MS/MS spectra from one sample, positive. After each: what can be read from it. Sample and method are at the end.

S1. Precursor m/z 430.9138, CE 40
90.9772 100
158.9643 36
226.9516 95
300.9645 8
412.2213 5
Reads as inorganic or metal-containing ion. The spectrum may be mixed. Elutes at 7.3 min.

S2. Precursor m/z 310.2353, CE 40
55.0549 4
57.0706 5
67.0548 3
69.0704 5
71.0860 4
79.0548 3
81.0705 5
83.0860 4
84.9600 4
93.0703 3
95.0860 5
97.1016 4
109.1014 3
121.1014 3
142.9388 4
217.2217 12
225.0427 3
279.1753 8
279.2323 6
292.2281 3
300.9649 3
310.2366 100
Small ions: 109.1014 C8H13+, 97.1016 C7H13+, 95.0860 C7H11+, 93.0703 C7H9+, 83.0860 C6H11+, 81.0705 C6H9+, 79.0548 C6H7+, 71.0860 C5H11+, 69.0704 C5H9+, 67.0548 C5H7+, 57.0706 C4H9+, 55.0549 C4H7+. Elutes at 7.3 min.

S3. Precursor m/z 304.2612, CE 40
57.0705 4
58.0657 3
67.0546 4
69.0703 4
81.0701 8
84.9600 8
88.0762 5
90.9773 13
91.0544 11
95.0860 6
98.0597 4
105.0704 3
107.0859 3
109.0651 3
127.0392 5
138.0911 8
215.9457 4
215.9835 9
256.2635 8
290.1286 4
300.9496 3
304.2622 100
The ion is C18H35NNaO+. Another ion of the same compound would help confirm this. Elutes at 7.3 min.

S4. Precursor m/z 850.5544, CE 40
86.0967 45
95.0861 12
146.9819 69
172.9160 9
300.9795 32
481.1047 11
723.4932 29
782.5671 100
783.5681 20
Small ions: 95.0861 C7H11+, 86.0967 C5H12N+. Elutes at 7.3 min.

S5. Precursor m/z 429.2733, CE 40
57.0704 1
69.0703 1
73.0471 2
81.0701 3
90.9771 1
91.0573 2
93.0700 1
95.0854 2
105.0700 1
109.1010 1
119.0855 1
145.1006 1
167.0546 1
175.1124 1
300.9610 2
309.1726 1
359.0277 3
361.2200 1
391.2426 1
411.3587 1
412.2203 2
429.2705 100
Small ions: 119.0855 C9H11+, 109.1010 C8H13+, 105.0700 C8H9+, 95.0854 C7H11+, 93.0700 C7H9+, 81.0701 C6H9+, 69.0703 C5H9+, 57.0704 C4H9+. Elutes at 7.3 min.

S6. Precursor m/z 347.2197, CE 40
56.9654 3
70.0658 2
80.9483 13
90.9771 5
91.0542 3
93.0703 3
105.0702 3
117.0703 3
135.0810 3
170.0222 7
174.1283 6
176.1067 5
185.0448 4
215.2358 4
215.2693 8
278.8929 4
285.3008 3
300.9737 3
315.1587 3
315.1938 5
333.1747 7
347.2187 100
Losses from the precursor: CH4O to 315.1938. Small ions: 174.1283 C12H16N+, 135.0810 C9H11O+, 117.0703 C9H9+, 105.0702 C8H9+, 93.0703 C7H9+, 91.0542 C7H7+, 70.0658 C4H8N+. The spectrum may be mixed. Elutes at 7.3 min.

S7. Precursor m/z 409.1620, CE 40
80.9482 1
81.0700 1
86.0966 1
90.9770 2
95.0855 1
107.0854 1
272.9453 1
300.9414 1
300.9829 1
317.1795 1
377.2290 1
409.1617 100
Small ions: 107.0854 C8H11+, 95.0855 C7H11+, 86.0966 C5H12N+, 81.0700 C6H9+. Elutes at 7.3 min.

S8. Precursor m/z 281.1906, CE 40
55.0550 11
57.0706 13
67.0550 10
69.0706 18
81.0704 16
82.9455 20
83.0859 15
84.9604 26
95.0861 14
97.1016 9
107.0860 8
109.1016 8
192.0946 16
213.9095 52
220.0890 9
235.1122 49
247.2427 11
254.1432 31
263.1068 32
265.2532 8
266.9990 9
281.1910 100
Small ions: 109.1016 C8H13+, 107.0860 C8H11+, 97.1016 C7H13+, 95.0861 C7H11+, 83.0859 C6H11+, 81.0704 C6H9+, 69.0706 C5H9+, 67.0550 C5H7+, 57.0706 C4H9+, 55.0550 C4H7+. The spectrum may be mixed. Elutes at 7.3 min.

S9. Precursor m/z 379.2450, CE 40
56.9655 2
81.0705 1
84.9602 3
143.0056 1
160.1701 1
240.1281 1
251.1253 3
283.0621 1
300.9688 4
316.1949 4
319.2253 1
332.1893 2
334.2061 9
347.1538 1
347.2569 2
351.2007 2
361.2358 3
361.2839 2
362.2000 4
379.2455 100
Tentative composition C20H36NaO5+. Elutes at 7.3 min.

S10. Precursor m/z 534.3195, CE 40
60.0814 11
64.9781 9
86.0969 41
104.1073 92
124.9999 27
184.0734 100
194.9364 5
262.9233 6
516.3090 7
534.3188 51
Probably PC 18:2, C26H48NO8P, as [M+H]+. Elutes at 7.3 min.
Peak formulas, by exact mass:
  534.3188 C26H49NO8P+ precursor
  516.3090 C26H47NO7P+ (loss of H2O)
  184.0734 C5H15NO4P+
  124.9999 C2H6O4P+
  104.1073 C5H14NO+
  86.0969 C5H12N+
  60.0814 C3H10N+

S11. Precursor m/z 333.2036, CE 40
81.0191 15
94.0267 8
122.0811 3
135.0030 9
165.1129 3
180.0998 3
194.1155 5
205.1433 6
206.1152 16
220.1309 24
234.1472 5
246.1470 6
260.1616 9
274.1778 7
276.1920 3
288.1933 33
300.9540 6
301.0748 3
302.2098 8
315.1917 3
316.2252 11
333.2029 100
Small ions: 122.0811 C4H12NO3+. Elutes at 7.3 min.

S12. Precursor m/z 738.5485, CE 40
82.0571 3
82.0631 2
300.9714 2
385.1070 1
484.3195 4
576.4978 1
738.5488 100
Tentative composition C40H77NNaO9+. Elutes at 7.3 min.

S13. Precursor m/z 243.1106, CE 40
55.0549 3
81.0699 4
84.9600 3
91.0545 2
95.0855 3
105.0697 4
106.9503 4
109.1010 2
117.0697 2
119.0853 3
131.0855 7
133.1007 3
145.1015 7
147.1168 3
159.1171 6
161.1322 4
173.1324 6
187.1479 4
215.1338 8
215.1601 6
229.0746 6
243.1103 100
The ion is C12H16N2NaO2+. Another ion of the same compound would help confirm this. Elutes at 7.3 min.
Peak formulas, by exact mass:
  243.1103 C12H16N2NaO2+ precursor
  159.1171 C12H15+ (loss of HN2NaO2)
  147.1168 C11H15+ (loss of CHN2NaO2)
  145.1015 C11H13+ (loss of CH3N2NaO2)
  133.1007 C10H13+
  131.0855 C10H11+
  119.0853 C9H11+
  117.0697 C9H9+
  109.1010 C8H13+
  105.0697 C8H9+
  95.0855 C7H11+
  91.0545 C7H7+
  81.0699 C6H9+
  55.0549 C4H7+

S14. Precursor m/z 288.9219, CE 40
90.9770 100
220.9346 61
Reads as inorganic or metal-containing ion. Elutes at 7.3 min.

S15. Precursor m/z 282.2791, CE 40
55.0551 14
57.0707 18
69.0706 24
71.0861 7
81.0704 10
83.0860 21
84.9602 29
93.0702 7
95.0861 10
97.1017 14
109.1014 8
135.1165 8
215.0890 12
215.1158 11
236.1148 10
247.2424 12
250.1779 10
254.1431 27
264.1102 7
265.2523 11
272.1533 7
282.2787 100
The ion is C18H36NO+. Class: Fatty Acyls. The spectrum may be mixed. Elutes at 7.3 min.
Peak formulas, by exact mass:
  282.2787 C18H36NO+ precursor
  265.2523 C18H33O+ (loss of NH3)
  247.2424 C18H31+ (loss of H2O + NH3)
  135.1165 C10H15+
  109.1014 C8H13+
  97.1017 C7H13+
  95.0861 C7H11+
  93.0702 C7H9+
  83.0860 C6H11+
  81.0704 C6H9+
  71.0861 C5H11+
  69.0706 C5H9+
  57.0707 C4H9+
  55.0551 C4H7+

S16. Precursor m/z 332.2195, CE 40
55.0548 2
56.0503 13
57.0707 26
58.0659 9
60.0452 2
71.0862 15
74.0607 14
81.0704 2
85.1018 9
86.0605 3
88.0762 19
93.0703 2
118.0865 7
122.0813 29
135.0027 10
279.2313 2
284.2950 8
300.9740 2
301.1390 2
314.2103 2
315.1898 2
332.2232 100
Tentative composition C20H30NO3+. The spectrum may be mixed. Elutes at 7.3 min.
Peak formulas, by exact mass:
  332.2232 C20H30NO3+ precursor
  122.0813 C4H12NO3+
  118.0865 C5H12NO2+
  93.0703 C7H9+
  88.0762 C4H10NO+
  86.0605 C4H8NO+
  85.1018 C6H13+
  81.0704 C6H9+
  74.0607 C3H8NO+
  71.0862 C5H11+
  60.0452 C2H6NO+
  58.0659 C3H8N+
  57.0707 C4H9+
  56.0503 C3H6N+
  55.0548 C4H7+

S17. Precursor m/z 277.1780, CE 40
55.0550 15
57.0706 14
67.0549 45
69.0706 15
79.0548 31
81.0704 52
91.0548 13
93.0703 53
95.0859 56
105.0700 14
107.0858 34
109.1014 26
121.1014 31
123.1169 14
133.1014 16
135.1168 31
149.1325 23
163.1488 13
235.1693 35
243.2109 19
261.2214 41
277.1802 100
Losses from the precursor: C2H2O to 235.1693. Small ions: 163.1488 C12H19+, 149.1325 C11H17+, 135.1168 C10H15+, 123.1169 C9H15+, 121.1014 C9H13+, 109.1014 C8H13+, 107.0858 C8H11+, 105.0700 C8H9+, 95.0859 C7H11+, 93.0703 C7H9+, 81.0704 C6H9+, 79.0548 C6H7+, 69.0706 C5H9+, 67.0549 C5H7+, 57.0706 C4H9+, 55.0550 C4H7+. The spectrum may be mixed. Elutes at 7.3 min.

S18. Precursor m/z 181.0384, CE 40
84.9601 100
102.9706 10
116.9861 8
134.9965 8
Reads as inorganic or metal-containing ion. Elutes at 7.3 min.

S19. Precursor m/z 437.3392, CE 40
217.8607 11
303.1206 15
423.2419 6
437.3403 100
The ion is C28H46NaO2+. Another ion of the same compound would help confirm this. The spectrum may be mixed. Elutes at 7.3 min.

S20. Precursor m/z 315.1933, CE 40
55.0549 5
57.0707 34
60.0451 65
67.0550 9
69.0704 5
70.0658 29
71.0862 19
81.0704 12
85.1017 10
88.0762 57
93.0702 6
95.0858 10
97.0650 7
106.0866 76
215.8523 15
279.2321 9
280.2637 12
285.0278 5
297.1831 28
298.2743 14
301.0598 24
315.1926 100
Losses from the precursor: H2O to 297.1831. Small ions: 106.0866 C4H12NO2+, 97.0650 C6H9O+, 95.0858 C7H11+, 93.0702 C7H9+, 88.0762 C4H10NO+, 85.1017 C6H13+, 81.0704 C6H9+, 71.0862 C5H11+, 70.0658 C4H8N+, 69.0704 C5H9+, 67.0550 C5H7+, 60.0451 C2H6NO+, 57.0707 C4H9+, 55.0549 C4H7+. Elutes at 7.3 min.

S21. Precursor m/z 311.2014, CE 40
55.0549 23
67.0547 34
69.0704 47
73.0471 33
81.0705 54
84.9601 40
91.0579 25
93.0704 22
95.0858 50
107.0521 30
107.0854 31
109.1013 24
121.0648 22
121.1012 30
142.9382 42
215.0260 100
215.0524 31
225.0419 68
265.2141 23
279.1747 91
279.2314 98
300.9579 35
Small ions: 121.1012 C9H13+, 109.1013 C8H13+, 107.0854 C8H11+, 95.0858 C7H11+, 93.0704 C7H9+, 81.0705 C6H9+, 69.0704 C5H9+, 67.0547 C5H7+, 55.0549 C4H7+. The spectrum may be mixed. Elutes at 7.3 min.

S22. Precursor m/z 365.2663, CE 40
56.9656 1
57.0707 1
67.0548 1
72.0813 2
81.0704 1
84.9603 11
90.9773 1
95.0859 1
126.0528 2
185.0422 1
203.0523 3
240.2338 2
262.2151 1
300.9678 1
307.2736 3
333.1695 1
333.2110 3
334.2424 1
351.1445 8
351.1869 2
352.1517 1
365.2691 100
Tentative composition C20H38NaO4+. The call may need more than this one scan. The spectrum may be mixed. Elutes at 7.3 min.

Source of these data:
Organism or sample type: Triticum aestivum
Instrument: Thermo Q Exactive HF-X Orbitrap
Extract: 80% methanol
Strain: Zhoumai 22
Material: grain
Method: positive polarity, C18
Sample: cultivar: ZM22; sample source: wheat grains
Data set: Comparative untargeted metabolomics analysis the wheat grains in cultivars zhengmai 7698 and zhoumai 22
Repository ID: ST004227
